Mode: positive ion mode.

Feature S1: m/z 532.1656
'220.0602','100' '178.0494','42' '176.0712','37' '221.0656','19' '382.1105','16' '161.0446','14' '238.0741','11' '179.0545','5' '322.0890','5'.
By mass alone: 161.0446 C6H9O5+. tR 37 s.

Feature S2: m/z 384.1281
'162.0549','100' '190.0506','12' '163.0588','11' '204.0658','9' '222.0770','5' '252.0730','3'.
C17H22NO9+; most likely C17H21NO9 as [M+H]+. No structure assigned. Confidence 0.77. tR 43 s.
Fragment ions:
- 162.0549 C9H8NO2+
- 190.0506 C10H8NO3+
- 204.0658 C11H10NO3+
- 222.0770 C11H12NO4+

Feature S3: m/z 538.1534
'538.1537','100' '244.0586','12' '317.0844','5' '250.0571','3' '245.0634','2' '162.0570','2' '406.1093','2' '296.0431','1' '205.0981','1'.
C22H29NNaO13+; most likely C22H29NO13 as [M+Na]+. No structure assigned. Confidence 0.79. tR 61 s.
Fragment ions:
- 244.0586 C11H11NNaO4+
- 317.0844 C11H18NaO9+
- 538.1537 precursor

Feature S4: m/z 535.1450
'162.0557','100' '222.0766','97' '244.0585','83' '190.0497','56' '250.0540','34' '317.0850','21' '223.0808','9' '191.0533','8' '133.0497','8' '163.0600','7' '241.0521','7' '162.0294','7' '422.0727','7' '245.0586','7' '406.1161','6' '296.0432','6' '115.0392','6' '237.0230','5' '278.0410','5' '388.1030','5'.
By mass alone: 162.0294 C7H4N3O2+, 133.0497 C5H9O4+, 115.0392 C5H7O3+. tR 64 s.

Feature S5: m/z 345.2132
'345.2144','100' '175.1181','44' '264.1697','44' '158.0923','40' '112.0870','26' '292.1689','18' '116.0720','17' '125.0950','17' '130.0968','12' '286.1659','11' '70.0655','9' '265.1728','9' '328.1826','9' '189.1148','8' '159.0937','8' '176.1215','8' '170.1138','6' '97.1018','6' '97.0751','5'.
By mass alone: 158.0923 C6H12N3O2+, 112.0870 C5H10N3+, 97.1018 C7H13+, 70.0655 C4H8N+. tR 186 s.

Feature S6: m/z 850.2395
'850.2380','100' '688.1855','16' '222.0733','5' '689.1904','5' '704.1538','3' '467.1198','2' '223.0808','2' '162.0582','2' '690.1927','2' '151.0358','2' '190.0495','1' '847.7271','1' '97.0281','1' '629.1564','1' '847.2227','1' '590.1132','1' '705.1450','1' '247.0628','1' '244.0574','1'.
Losses from the precursor: C6H10O5 to 688.1855. By mass alone: 97.0281 C5H5O2+. tR 190 s.

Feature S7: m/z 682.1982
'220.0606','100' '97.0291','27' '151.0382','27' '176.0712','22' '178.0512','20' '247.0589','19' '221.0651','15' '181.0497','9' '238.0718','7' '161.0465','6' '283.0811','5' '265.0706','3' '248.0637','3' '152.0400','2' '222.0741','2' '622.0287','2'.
Best ion formula, uncertain: C30H36NO17+. Confidence 0.66. tR 206 s.
Fragment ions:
- 97.0291 C5H5O2+
- 151.0382 C8H7O3+
- 176.0712 C10H10NO2+
- 181.0497 C9H9O4+
- 220.0606 C11H10NO4+
- 238.0718 C11H12NO5+
- 283.0811 C13H15O7+

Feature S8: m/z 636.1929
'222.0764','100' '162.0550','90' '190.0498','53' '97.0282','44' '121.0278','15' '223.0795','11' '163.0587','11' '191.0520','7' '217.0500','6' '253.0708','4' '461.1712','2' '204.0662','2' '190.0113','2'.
Best ion formula, uncertain: C29H34NO15+. Confidence 0.73. tR 207 s.
Fragment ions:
- 97.0282 C5H5O2+
- 121.0278 C7H5O2+
- 162.0550 C9H8NO2+
- 190.0498 C10H8NO3+
- 217.0500 C12H9O4+
- 222.0764 C11H12NO4+
- 253.0708 C12H13O6+

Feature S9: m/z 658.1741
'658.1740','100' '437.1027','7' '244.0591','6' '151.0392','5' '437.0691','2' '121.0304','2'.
Best ion formula, uncertain: C29H33NNaO15+. Another ion of the same compound would help confirm this. Confidence 0.72. tR 209 s.
Fragment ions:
- 151.0392 C8H7O3+
- 244.0591 C11H11NNaO4+
- 437.0691 C17H18NaO12+
- 437.1027 C27H17O6+
- 658.1740 precursor

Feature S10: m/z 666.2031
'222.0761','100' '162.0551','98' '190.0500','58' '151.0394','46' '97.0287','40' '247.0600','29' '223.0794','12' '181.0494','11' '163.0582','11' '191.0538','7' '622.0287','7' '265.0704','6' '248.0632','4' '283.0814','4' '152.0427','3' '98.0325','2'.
C30H36NO16+; most likely C30H35NO16 as [M+H]+. No structure assigned. Confidence 0.82. tR 209 s.
Fragment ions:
- 97.0287 C5H5O2+
- 151.0394 C8H7O3+
- 162.0551 C9H8NO2+
- 181.0494 C9H9O4+
- 190.0500 C10H8NO3+
- 222.0761 C11H12NO4+
- 247.0600 C13H11O5+
- 265.0704 C13H13O6+

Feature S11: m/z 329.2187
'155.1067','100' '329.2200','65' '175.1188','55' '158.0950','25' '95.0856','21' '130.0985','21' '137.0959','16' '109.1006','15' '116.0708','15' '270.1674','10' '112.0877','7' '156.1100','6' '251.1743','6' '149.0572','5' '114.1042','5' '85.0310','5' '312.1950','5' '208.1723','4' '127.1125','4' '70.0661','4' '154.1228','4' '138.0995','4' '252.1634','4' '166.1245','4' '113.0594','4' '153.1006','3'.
Best ion formula, uncertain: C15H29N4O4+. This spectrum alone may not be enough to confirm it. Confidence 0.75. tR 224 s.
Fragment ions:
- 70.0661 C4H8N+
- 95.0856 C7H11+
- 109.1006 C8H13+
- 112.0877 C5H10N3+
- 116.0708 C5H10NO2+
- 127.1125 C8H15O+
- 130.0985 C5H12N3O+
- 137.0959 C9H13O+
- 154.1228 C9H16NO+
- 155.1067 C9H15O2+
- 175.1188 C6H15N4O2+
- 329.2200 precursor

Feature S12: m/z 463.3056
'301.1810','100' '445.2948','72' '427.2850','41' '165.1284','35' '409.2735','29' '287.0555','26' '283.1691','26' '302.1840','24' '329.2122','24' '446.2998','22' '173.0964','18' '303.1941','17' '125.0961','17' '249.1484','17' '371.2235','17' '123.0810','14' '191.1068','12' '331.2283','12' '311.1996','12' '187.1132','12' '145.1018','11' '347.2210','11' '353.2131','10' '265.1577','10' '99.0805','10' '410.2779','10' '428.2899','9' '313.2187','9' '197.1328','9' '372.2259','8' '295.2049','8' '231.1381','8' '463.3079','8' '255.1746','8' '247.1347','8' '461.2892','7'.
[M+H-H2O]+ of C27H44O7; a weak lead is Ecdysterone, CC(C)(O)CCC(O)C(C)(O)C1CCC2(O)C3=CC(=O)C4CC(O)C(O)CC4(C)C3CCC12C or something close to it. Confidence 0.66. tR 233 s.
Fragment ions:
- 99.0805 C6H11O+
- 123.0810 C8H11O+
- 125.0961 C8H13O+
- 145.1018 C11H13+
- 165.1284 C11H17O+
- 173.0964 C12H13O+
- 191.1068 C12H15O2+
- 197.1328 C15H17+
- 231.1381 C15H19O2+
- 249.1484 C15H21O3+
- 255.1746 C18H23O+
- 301.1810 C19H25O3+
- 329.2122 C21H29O3+
- 331.2283 C21H31O3+
- 347.2210 C21H31O4+
- 409.2735 C27H37O3+
- 427.2850 C27H39O4+
- 445.2948 C27H41O5+
- 463.3079 precursor
Candidates, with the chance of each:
- CC(C)(O)CCC(O)C(C)(O)C1CCC2C3=CC(=O)C4CC(O)C(O)CC4(C)C3=CCC21C as [M+H]+ (0.05)
- CC(C)(O)CCC(O)C(C)(O)C1CCC23CC12CCC1C3=CC(=O)C2CC(O)C(O)CC21C as [M+H]+ (0.03)
- Ecdysterone, CC(C)(O)CCC(O)C(C)(O)C1CCC2(O)C3=CC(=O)C4CC(O)C(O)CC4(C)C3CCC12C as [M+H-H2O]+ (0.03)
- not listed (0.89)

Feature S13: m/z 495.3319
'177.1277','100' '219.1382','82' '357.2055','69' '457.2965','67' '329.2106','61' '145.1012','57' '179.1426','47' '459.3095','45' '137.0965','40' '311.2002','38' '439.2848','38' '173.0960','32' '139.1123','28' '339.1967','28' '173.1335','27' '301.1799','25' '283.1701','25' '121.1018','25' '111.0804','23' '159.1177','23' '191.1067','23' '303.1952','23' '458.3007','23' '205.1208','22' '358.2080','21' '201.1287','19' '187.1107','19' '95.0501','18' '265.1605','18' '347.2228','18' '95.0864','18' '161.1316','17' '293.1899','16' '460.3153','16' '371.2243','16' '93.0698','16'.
[M+H]+ of C28H46O7; best candidate, uncertain: CC(CC(O)C(C)(O)C1CCC2(O)C3=C(CCC12C)C1(C)CC(O)C(O)CC1C(=O)C3)C(C)(C)O. Confidence 0.54. tR 248 s.
Fragment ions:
- 93.0698 C7H9+
- 95.0501 C6H7O+
- 95.0864 C7H11+
- 111.0804 C7H11O+
- 121.1018 C9H13+
- 137.0965 C9H13O+
- 139.1123 C9H15O+
- 145.1012 C11H13+
- 159.1177 C12H15+
- 173.0960 C12H13O+
- 173.1335 C13H17+
- 177.1277 C12H17O+
- 179.1426 C12H19O+
- 191.1067 C12H15O2+
- 219.1382 C14H19O2+
- 303.1952 C19H27O3+
- 347.2228 C21H31O4+
- 459.3095 C28H43O5+
Candidates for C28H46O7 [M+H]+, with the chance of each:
- CC(CC(O)C(C)(O)C1CCC2(O)C3=C(CCC12C)C1(C)CC(O)C(O)CC1C(=O)C3)C(C)(C)O (0.54)
- Panuosterone, CC(C)C(C)(O)CC(O)C(C)(O)C1CCC2(O)C3=CC(=O)C4CC(O)C(O)CC4(C)C3CCC12C (0.20)
- makisterone B, CC(CO)C(C)CC(O)C(C)(O)C1CCC2(O)C3=CC(=O)C4CC(O)C(O)CC4(C)C3CCC12C (0.09)
- CC(CO)CC(C)C(O)C(C)(O)C1CCC2(O)C3=CC(=O)C4CC(O)C(O)CC4(C)C3CCC12C (0.04)
- not listed (0.13)

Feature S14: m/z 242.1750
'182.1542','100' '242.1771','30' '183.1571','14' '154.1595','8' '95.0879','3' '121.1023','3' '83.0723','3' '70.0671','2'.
C13H24NO3+; most likely C13H23NO3 as [M+H]+. No structure assigned. Confidence 0.74. tR 250 s.
Fragment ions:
- 154.1595 C10H20N+
- 182.1542 C11H20NO+
- 242.1771 precursor

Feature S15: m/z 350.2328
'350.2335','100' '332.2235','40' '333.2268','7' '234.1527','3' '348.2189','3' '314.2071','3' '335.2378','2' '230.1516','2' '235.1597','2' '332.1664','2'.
Tentative formulas, best first: C20H32NO4+ (score 0.95, explains 39%). If right, neutral C20H31NO4, [M+H]+. Losses from the precursor: H2O to 332.2235. tR 262 s.

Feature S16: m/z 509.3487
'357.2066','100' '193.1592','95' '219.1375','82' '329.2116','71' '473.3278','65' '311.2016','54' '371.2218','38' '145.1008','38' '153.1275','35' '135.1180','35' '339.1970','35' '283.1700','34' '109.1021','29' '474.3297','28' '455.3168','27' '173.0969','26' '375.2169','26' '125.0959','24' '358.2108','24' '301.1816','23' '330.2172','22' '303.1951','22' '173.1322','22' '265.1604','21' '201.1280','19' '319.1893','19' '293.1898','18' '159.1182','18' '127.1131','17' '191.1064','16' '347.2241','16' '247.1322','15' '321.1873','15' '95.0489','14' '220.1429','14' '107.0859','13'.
C29H49O7+; most likely C29H48O7 as [M+H]+. No structure assigned. tR 268 s.

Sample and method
Source given for the study: food metagenome
Mass spectrometer: maXis
Run details: method: C18 reverse phase UHPLC, ESI positive, Bruker maXis impact HD; setting: solid material, frozen; material: Quinoa_raw; extract: ethanol-water (19:1); food category: food_source_plant
Data set: GFOP - Food - Beverage - Data set 1
